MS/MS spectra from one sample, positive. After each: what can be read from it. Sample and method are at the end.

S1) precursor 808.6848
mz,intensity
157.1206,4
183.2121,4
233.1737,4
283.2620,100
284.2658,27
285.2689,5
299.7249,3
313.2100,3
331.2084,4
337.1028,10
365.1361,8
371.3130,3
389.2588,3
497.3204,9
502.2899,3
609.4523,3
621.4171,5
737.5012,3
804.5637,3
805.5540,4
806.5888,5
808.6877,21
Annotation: Tentatively CCCCCCCCCCCCCCCC(=O)OCCOCCOCCOCCOCCOCCOCCOCCOCCCCCCCCCCCCC or a related isomer (C45H90O10, [M+NH4]+). A better scan would help confirm this. Estimated probability 0.70. Retention time: 612 s.
Possible structures for C45H90O10 [M+NH4]+ (probability): CCCCCCCCCCCCCCCC(=O)OCCOCCOCCOCCOCCOCCOCCOCCOCCCCCCCCCCCCC, p=70% | something else, p=30%
Assigned peaks: 233.1737: C12H25O4+ | 283.2620: C18H35O2+ | 808.6877: C45H94NO10+ (precursor)

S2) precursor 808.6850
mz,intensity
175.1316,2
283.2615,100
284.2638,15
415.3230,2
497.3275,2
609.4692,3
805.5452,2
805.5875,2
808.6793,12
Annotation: Tentatively CCCCCCCCCCCCCCCC(=O)OCCOCCOCCOCCOCCOCCOCCOCCOCCCCCCCCCCCCC or a related isomer (C45H90O10, [M+NH4]+). Estimated probability 0.60. Retention time: 618 s.
Possible structures for C45H90O10 [M+NH4]+ (probability): CCCCCCCCCCCCCCCC(=O)OCCOCCOCCOCCOCCOCCOCCOCCOCCCCCCCCCCCCC, p=60% | something else, p=40%
Assigned peaks: 283.2615: C18H35O2+ | 808.6793: C45H94NO10+ (precursor)

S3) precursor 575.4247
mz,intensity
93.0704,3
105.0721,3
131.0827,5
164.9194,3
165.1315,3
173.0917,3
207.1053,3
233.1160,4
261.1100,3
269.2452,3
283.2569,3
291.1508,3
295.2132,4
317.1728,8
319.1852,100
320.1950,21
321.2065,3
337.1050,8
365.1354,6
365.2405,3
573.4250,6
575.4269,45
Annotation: Composition C33H60NaO6+; not identified further. A better scan would help confirm this. Retention time: 622 s.

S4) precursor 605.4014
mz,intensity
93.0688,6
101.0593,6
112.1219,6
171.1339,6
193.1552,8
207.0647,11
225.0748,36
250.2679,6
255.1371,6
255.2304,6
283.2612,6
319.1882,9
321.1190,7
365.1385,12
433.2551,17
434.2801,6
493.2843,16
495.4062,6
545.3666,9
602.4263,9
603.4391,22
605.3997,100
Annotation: Ion formula probably C33H58NaO8+. This ion alone may not settle the call. Retention time: 611 s.

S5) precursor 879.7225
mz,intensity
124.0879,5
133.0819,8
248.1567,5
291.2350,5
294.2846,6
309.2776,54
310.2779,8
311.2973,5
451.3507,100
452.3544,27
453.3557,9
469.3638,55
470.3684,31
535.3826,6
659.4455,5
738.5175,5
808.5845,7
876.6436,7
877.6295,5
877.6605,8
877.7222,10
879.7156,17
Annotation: Ion formula probably C58H96NaO4+. A better scan would help confirm this. Retention time: 607 s.

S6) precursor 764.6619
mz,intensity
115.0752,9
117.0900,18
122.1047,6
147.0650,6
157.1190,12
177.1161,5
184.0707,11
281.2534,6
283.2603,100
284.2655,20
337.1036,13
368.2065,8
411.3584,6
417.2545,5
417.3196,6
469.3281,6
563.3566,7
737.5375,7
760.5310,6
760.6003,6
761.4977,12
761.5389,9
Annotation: Ion formula probably C43H90NO9+. A better scan would help confirm this. Retention time: 600 s.

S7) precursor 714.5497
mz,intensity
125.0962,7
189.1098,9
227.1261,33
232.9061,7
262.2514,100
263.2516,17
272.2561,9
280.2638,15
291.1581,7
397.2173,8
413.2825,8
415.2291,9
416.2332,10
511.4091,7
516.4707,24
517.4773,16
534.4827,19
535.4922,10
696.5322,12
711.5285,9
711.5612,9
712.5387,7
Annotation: Probably HexCer 34:2;O3, C40H75NO9, as [M+H]+. Estimated probability 0.75. Retention time: 606 s.
Assigned peaks: 125.0962: C8H13O+ | 227.1261: C12H19O4+ | 262.2514: C18H32N+ | 280.2638: C18H34NO+ | 291.1581: C17H23O4+ | 517.4773: C38H61+

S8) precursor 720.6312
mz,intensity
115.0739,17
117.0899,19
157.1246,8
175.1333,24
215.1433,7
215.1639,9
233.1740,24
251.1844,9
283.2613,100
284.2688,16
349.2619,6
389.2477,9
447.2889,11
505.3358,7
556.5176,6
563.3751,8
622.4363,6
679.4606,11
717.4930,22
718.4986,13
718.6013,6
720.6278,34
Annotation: Candidate ion formulas, none certain: C41H86NO8+ (score 0.47, explains 54%). Retention time: 621 s.

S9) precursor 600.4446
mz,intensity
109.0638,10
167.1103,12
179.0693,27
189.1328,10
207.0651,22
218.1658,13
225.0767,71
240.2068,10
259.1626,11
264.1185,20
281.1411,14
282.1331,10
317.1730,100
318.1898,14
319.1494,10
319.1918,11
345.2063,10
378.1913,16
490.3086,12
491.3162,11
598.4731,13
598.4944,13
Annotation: Ion formula probably C33H62NO8+. A better scan would help confirm this. Estimated probability 0.78. Retention time: 615 s.
Assigned peaks: 109.0638: C7H9O+ | 179.0693: C10H11O3+ | 207.0651: C11H11O4+ | 218.1658: C15H22O+• | 225.0767: C14H11NO2+• | 281.1411: C18H19NO2+• | 282.1331: C14H20NO5+ | 317.1730: C19H25O4+ | 318.1898: C15H28NO6+ | 319.1918: C22H25NO+•

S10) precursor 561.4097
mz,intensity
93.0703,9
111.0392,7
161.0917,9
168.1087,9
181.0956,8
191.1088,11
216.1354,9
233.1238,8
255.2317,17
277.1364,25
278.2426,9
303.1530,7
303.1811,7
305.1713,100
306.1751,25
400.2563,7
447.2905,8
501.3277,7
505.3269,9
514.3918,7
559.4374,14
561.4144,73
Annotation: Low-mass fragments fit 161.0917 C6H13N2O3+, 93.0703 C7H9+. Retention time: 621 s.

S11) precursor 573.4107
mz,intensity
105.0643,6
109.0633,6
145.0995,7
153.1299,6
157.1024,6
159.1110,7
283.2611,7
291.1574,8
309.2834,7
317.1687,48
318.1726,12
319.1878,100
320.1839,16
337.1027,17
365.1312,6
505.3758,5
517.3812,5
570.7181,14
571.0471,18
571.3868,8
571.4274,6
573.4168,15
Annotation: Composition C33H58NaO6+; not identified further. A better scan would help confirm this. Some main peaks are unassigned, so the spectrum may be mixed. Retention time: 620 s.

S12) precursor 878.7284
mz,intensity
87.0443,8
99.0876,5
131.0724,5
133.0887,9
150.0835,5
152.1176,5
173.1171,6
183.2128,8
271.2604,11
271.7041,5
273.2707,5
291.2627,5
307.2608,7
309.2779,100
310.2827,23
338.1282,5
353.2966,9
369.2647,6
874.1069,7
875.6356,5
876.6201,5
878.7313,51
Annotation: Low-mass fragments fit 173.1171 C9H17O3+, 152.1176 C8H14N3+, 87.0443 C4H7O2+. Retention time: 629 s.

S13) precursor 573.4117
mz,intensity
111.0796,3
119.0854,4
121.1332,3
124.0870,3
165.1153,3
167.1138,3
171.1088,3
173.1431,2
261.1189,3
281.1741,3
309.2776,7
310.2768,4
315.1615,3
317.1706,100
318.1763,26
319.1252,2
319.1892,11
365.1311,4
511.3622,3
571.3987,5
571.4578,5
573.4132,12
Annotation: Likely formula C33H58O6 ([M+Na]+, ion C33H58NaO6+). Estimated probability 0.85. Retention time: 611 s.
Assigned peaks: 309.2776: C20H37O2+ | 317.1706: C17H26NaO4+ | 319.1892: C19H27O4+ | 573.4132: C33H58NaO6+ (precursor)

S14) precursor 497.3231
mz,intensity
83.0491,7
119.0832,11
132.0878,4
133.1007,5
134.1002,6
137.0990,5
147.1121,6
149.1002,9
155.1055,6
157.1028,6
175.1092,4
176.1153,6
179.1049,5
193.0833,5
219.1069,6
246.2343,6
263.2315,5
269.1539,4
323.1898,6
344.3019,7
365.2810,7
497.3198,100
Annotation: Ion formula probably C29H46NaO5+. This ion alone may not settle the call. Retention time: 611 s.

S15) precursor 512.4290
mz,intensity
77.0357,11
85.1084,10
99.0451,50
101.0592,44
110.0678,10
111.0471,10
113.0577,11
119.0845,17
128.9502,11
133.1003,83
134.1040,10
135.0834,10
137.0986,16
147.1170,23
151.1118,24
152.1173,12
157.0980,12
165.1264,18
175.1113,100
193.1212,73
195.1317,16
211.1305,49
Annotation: Likely formula C30H54O5 ([M+NH4]+, ion C30H58NO5+). A better scan would help confirm this. Estimated probability 0.72. Retention time: 619 s.
Assigned peaks: 101.0592: C5H9O2+ | 119.0845: C9H11+ | 133.1003: C10H13+ | 147.1170: C11H15+ | 151.1118: C10H15O+ | 165.1264: C11H17O+ | 175.1113: C12H15O+ | 193.1212: C12H17O2+

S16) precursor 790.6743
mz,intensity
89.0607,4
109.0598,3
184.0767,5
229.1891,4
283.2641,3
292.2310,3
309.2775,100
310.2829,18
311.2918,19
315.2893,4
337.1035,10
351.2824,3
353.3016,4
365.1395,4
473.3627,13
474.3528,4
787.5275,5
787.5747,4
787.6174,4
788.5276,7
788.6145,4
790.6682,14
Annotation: Ion formula probably C45H92NO9+. This ion alone may not settle the call. Estimated probability 0.74. Retention time: 621 s.
Assigned peaks: 309.2775: C20H37O2+ | 790.6682: C45H92NO9+ (precursor)

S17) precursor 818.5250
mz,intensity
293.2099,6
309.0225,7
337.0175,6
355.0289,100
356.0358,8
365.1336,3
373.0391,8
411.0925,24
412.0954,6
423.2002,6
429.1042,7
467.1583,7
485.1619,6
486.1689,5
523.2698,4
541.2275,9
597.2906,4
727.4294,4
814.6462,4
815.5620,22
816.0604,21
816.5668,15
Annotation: Ion formula probably C42H76NO14+. This ion alone may not settle the call. Estimated probability 0.76. Retention time: 611 s.
Assigned peaks: 293.2099: C18H29O3+ | 309.0225: C13H9O9+ | 337.0175: C14H9O10+ | 355.0289: C14H11O11+ | 373.0391: C14H13O12+ | 411.0925: C18H19O11+ | 423.2002: C22H31O8+

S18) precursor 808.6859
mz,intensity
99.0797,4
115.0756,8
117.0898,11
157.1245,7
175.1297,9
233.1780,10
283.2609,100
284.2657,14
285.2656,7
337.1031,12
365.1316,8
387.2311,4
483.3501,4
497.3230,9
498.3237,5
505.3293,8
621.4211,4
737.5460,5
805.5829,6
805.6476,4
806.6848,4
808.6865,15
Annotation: Tentatively CCCCCCCCCCCCCCCC(=O)OCCOCCOCCOCCOCCOCCOCCOCCOCCCCCCCCCCCCC or a related isomer (C45H90O10, [M+NH4]+). A better scan would help confirm this. Estimated probability 0.70. Retention time: 611 s.
Possible structures for C45H90O10 [M+NH4]+ (probability): CCCCCCCCCCCCCCCC(=O)OCCOCCOCCOCCOCCOCCOCCOCCOCCCCCCCCCCCCC, p=70% | something else, p=30%
Assigned peaks: 99.0797: C6H11O+ | 115.0756: C6H11O2+ | 117.0898: C6H13O2+ | 283.2609: C18H35O2+ | 483.3501: C24H51O9+ | 498.3237: C23H48NO10+ | 808.6865: C45H94NO10+ (precursor)

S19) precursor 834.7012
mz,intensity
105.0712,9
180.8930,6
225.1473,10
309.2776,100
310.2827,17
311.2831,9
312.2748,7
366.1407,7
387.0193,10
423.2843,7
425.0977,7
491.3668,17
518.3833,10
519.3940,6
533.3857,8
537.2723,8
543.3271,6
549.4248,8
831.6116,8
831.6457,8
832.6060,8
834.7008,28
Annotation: Unknown. Retention time: 600 s.

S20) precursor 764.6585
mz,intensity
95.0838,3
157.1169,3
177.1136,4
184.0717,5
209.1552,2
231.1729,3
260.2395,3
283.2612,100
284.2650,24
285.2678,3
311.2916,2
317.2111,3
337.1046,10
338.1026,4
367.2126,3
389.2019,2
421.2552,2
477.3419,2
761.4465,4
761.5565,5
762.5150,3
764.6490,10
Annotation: Tentatively CCCCCCCCCCCCCCCC(=O)OCCOCCOCCOCCOCCOCCOCCOCCCCCCCCCCCCC or a related isomer (C43H86O9, [M+NH4]+). Estimated probability 0.50. Retention time: 613 s.
Possible structures for C43H86O9 [M+NH4]+ (probability): CCCCCCCCCCCCCCCC(=O)OCCOCCOCCOCCOCCOCCOCCOCCCCCCCCCCCCC, p=50% | something else, p=50%
Assigned peaks: 283.2612: C18H35O2+

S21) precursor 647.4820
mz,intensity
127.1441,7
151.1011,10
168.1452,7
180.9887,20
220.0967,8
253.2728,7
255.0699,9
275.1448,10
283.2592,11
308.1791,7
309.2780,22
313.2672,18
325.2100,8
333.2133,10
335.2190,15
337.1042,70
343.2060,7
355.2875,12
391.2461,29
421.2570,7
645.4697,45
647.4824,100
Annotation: No confident match or formula. Retention time: 629 s.

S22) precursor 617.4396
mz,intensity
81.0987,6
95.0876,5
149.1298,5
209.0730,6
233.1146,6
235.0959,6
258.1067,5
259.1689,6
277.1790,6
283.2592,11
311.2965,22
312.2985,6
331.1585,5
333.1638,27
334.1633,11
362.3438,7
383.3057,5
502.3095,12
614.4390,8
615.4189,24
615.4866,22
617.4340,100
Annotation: Unknown. Retention time: 627 s.

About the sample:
Source: Homo sapiens
MS platform: maXis
Study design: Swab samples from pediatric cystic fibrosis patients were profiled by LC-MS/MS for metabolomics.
Method: maXis LC-MS/MS
Clinical group: pediatric cystic fibrosis
Study: Pediatric CF samples
MassIVE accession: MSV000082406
